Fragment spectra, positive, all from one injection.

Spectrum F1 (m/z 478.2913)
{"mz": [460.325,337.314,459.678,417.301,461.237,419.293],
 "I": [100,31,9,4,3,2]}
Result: Composition C23H45NO7P+; not identified further. This scan alone may not settle the call. Much of the strong signal is not assigned to this ion. Elutes at 432 s.

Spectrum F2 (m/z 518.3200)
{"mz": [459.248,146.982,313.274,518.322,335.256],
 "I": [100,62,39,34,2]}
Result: A weak lead: LPC 16:0, C24H50NO7P, [M+Na]+. Elutes at 434 s.
Fragment ions: 146.982 C2H5NaO4P+; 313.274 C19H37O3+; 459.248 C21H41NaO7P+; 518.322 precursor

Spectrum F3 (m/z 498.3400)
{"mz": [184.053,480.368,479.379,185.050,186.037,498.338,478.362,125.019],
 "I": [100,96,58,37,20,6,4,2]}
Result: Tentative composition C27H48NO7+. This scan alone may not settle the call. Much of the strong signal is not assigned to this ion. Elutes at 437 s.

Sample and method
MS platform: LTQ Velos ETD
Sample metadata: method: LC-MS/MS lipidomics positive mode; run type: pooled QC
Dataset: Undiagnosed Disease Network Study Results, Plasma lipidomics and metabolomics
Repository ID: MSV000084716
